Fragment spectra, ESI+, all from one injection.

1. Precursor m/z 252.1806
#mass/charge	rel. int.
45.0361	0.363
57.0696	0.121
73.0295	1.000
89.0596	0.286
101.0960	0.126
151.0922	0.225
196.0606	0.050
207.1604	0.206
[M+NH4]+ of C11H22O5; best candidate, uncertain: 2-[2-(2-butoxyethoxy)ethoxy]ethyl formate, CCCCOCCOCCOCCOC=O. Estimated probability 0.53. Elutes at 644 s.
Peak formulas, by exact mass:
207.1604 C10H23O4+ (loss of CH3NO)
101.0960 C6H13O+
89.0596 C4H9O2+
73.0295 C3H5O2+
57.0696 C4H9+
Ranked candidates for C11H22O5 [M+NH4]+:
2-[2-(2-butoxyethoxy)ethoxy]ethyl formate, CCCCOCCOCCOCCOC=O 0.53
other 0.47

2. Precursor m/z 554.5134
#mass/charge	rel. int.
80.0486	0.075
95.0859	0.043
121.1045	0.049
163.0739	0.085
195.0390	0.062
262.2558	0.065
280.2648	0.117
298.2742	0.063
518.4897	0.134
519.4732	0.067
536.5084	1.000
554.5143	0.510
C34H68NO4+; most likely C34H67NO4 as [M+H]+. No structure assigned. This scan alone may not settle the call. Estimated probability 0.92. Elutes at 644 s.
Peak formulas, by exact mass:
554.5143 C34H68NO4+ (precursor)
536.5084 C34H66NO3+ (loss of H2O)
518.4897 C34H64NO2+ (loss of 2 H2O)
298.2742 C18H36NO2+
280.2648 C18H34NO+
95.0859 C7H11+
80.0486 C5H6N+

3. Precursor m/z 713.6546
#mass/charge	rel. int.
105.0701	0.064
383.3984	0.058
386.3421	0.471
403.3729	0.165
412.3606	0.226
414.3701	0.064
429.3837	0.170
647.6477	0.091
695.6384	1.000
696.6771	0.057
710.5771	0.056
Ion formula probably C46H85N2O3+. Elutes at 644 s.

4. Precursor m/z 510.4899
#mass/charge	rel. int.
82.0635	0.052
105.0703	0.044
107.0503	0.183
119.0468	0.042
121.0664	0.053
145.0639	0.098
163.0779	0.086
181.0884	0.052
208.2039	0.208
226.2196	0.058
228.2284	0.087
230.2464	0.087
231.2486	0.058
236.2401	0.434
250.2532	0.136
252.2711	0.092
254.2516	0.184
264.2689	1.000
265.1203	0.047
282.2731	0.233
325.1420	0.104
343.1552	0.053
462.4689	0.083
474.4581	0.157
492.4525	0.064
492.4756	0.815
C32H64NO3+; most likely C32H63NO3 as [M+H]+. No structure assigned. Class: Sphingolipids. This scan alone may not settle the call. Estimated probability 0.85. Elutes at 646 s.
Peak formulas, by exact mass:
492.4756 C32H62NO2+ (loss of H2O)
462.4689 C31H60NO+ (loss of CH4O2)
264.2689 C18H34N+
250.2532 C17H32N+
230.2464 C14H32NO+
107.0503 C7H7O+
105.0703 C8H9+

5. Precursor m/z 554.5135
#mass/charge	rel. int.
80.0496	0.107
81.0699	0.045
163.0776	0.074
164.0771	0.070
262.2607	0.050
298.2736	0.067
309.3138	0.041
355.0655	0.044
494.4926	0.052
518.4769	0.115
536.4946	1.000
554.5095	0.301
Ion formula probably C34H68NO4+. Elutes at 646 s.

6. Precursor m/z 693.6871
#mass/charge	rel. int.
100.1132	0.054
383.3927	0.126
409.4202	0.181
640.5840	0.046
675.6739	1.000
C44H89N2O3+; most likely C44H88N2O3 as [M+H]+. No structure assigned. Estimated probability 0.89. Elutes at 646 s.
Peak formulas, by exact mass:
675.6739 C44H87N2O2+ (loss of H2O)
100.1132 C6H14N+

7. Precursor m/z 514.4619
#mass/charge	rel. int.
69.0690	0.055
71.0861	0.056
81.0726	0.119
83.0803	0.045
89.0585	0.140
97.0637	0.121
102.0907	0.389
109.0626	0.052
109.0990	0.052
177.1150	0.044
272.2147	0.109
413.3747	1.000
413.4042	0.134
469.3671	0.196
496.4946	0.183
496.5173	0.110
By mass alone: 71.0861 C5H11+, 69.0690 C5H9+. Elutes at 647 s.

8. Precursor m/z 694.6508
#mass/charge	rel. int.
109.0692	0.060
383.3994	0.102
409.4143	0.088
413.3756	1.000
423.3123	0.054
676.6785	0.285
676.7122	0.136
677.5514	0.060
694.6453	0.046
Candidate ion formulas, none certain: C47H84NO2+, score 0.19. Elutes at 648 s.

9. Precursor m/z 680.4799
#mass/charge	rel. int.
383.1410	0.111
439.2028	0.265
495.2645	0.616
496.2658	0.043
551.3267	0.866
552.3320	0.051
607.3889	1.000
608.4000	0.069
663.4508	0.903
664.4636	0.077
[M+NH4]+ of C42H63O4P, probably Tris(2,4-di-tert-butylphenyl)phosphate, CC(C)(C)c1ccc(OP(=O)(Oc2ccc(C(C)(C)C)cc2C(C)(C)C)Oc2ccc(C(C)(C)C)cc2C(C)(C)C)c(C(C)(C)C)c1. Estimated probability 0.72. Elutes at 653 s.
Peak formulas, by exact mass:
663.4508 C42H64O4P+ (loss of NH3)
607.3889 C38H56O4P+ (loss of C4H11N)
551.3267 C34H48O4P+
495.2645 C30H40O4P+
439.2028 C26H32O4P+
383.1410 C22H24O4P+
Ranked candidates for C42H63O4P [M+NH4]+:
Tris(2,4-di-tert-butylphenyl)phosphate, CC(C)(C)c1ccc(OP(=O)(Oc2ccc(C(C)(C)C)cc2C(C)(C)C)Oc2ccc(C(C)(C)C)cc2C(C)(C)C)c(C(C)(C)C)c1 0.72
tris(3,5-ditert-butylphenyl) phosphate, CC(C)(C)c1cc(OP(=O)(Oc2cc(C(C)(C)C)cc(C(C)(C)C)c2)Oc2cc(C(C)(C)C)cc(C(C)(C)C)c2)cc(C(C)(C)C)c1 0.04
other 0.24

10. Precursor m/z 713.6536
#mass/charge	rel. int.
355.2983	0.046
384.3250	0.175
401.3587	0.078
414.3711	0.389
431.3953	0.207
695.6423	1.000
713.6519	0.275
Ion formula probably C46H85N2O3+. Estimated probability 0.65. Elutes at 654 s.
Peak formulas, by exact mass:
713.6519 C46H85N2O3+ (precursor)
695.6423 C46H83N2O2+ (loss of H2O)
414.3711 C28H48NO+
384.3250 C26H42NO+

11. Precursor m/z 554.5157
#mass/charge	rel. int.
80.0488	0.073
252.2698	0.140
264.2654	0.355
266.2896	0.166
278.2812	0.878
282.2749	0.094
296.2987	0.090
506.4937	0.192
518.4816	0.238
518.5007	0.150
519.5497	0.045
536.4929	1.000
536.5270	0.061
The ion is C34H68NO4+. This scan alone may not settle the call. Some main peaks are unassigned, so the spectrum may be mixed. Elutes at 655 s.

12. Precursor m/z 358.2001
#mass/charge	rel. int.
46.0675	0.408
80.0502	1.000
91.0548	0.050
Ion formula probably C21H28NO4+. Estimated probability 0.52. Elutes at 657 s.
Peak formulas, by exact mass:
91.0548 C7H7+
80.0502 C5H6N+
Ranked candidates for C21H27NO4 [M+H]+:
CCCC(CC(=O)CC(=O)CCc1ccc(O)c(OC)c1)c1cc[nH]c1 0.11
other 0.89

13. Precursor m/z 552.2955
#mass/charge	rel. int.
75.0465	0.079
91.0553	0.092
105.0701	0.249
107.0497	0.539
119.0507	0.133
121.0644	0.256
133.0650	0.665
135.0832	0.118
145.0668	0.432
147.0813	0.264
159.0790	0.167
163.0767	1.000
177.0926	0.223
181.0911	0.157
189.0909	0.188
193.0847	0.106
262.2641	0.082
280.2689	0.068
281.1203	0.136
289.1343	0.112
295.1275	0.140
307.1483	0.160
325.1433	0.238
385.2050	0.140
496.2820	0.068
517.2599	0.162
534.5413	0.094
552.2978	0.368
Ion formula probably C32H42NO7+. This scan alone may not settle the call. Estimated probability 0.77. Elutes at 657 s.
Peak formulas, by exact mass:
552.2978 C32H42NO7+ (precursor)
517.2599 C32H37O6+ (loss of H2O + NH3)
385.2050 C26H27NO2+•
325.1433 C20H21O4+
281.1203 C21H15N+•
193.0847 C11H13O3+
189.0909 C12H13O2+
163.0767 C10H11O2+
147.0813 C10H11O+
133.0650 C9H9O+
121.0644 C8H9O+
107.0497 C7H7O+
105.0701 C8H9+
91.0553 C7H7+

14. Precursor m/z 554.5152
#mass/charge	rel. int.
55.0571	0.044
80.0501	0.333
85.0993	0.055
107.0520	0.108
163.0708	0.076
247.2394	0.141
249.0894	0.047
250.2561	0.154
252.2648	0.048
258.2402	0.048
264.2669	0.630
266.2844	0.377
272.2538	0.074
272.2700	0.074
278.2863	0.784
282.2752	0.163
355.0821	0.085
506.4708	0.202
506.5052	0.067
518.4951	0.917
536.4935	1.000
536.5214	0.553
The ion is C34H68NO4+. Estimated probability 0.99. Elutes at 657 s.
Peak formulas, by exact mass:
518.4951 C34H64NO2+ (loss of 2 H2O)
278.2863 C19H36N+
266.2844 C18H36N+
264.2669 C18H34N+
80.0501 C5H6N+

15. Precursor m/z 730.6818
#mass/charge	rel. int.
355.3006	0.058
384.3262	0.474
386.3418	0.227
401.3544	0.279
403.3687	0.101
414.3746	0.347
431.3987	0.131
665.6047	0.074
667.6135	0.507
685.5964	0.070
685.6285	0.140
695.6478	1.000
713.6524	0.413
Mass differences fit NH3 to 713.6524, H2O + NH3 to 695.6478, C2H7N to 685.6285. Candidate ion formulas, none certain: C46H88N3O3+, score 0.80. Under C46H88N3O3+: fragments: 713.6524 C46H85N2O3+, 695.6478 C46H83N2O2+, 685.6285 C44H81N2O3+, 667.6135 C44H79N2O2+, 431.3987 C28H51N2O+, 414.3746 C28H48NO+, 403.3687 C26H47N2O+, 401.3544 C26H45N2O+, 386.3418 C26H44NO+, 384.3262 C26H42NO+, 355.3006 C25H39O+. Elutes at 657 s.

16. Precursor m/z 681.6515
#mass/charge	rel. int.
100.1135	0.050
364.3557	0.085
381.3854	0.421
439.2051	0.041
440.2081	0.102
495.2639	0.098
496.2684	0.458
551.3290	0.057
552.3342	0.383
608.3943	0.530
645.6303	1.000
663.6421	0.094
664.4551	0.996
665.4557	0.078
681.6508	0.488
C42H85N2O4+; most likely C42H84N2O4 as [M+H]+. No structure assigned. Some main peaks are unassigned, so the spectrum may be mixed. Elutes at 657 s.

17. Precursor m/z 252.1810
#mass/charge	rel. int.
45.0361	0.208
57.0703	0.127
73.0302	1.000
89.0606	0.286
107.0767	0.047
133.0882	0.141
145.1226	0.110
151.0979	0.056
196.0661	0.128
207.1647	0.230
The ion is C11H26NO5+. Another ion of the same compound would help confirm this. Some main peaks are unassigned, so the spectrum may be mixed. Elutes at 658 s.

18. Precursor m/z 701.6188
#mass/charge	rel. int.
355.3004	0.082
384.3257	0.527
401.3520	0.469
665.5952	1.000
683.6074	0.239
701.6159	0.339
Tentatively CCCCCCC(O)CCCCCCCCCCC(=O)NCc1cccc(CNC(=O)CCCCCCCCCCC(O)CCCCCC)c1 or a related isomer (C44H80N2O4, [M+H]+). Class: Fatty Acyls. Estimated probability 0.55. Elutes at 658 s.
Peak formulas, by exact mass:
701.6159 C44H81N2O4+ (precursor)
683.6074 C44H79N2O3+ (loss of H2O)
665.5952 C44H77N2O2+ (loss of 2 H2O)
401.3520 C26H45N2O+
384.3257 C26H42NO+
355.3004 C25H39O+
Ranked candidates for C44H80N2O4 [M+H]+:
CCCCCCC(O)CCCCCCCCCCC(=O)NCc1cccc(CNC(=O)CCCCCCCCCCC(O)CCCCCC)c1 0.55
CCCCCCC(O)CCCCCCCCCCC(=O)NCc1ccc(CNC(=O)CCCCCCCCCCC(O)CCCCCC)cc1 0.05
other 0.40

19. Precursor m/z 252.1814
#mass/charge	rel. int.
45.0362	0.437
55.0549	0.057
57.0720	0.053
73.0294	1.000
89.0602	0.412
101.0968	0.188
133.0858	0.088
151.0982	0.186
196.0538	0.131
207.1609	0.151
[M+NH4]+ of C11H22O5; best candidate, uncertain: 2-[2-(2-butoxyethoxy)ethoxy]ethyl formate, CCCCOCCOCCOCCOC=O. Class: Carboxylic acids and derivatives. Estimated probability 0.53. Elutes at 660 s.
Peak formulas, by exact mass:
207.1609 C10H23O4+ (loss of CH3NO)
151.0982 C9H13NO+•
133.0858 C6H13O3+
101.0968 C6H13O+
89.0602 C4H9O2+
73.0294 C3H5O2+
55.0549 C4H7+
Ranked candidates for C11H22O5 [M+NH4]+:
2-[2-(2-butoxyethoxy)ethoxy]ethyl formate, CCCCOCCOCCOCCOC=O 0.53
other 0.47

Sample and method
MS platform: TripleTOF 5600
This injection: method: positive mode, TripleTOF 5600; run type: pooled QC
Study: Nitrogen deposition soil samples
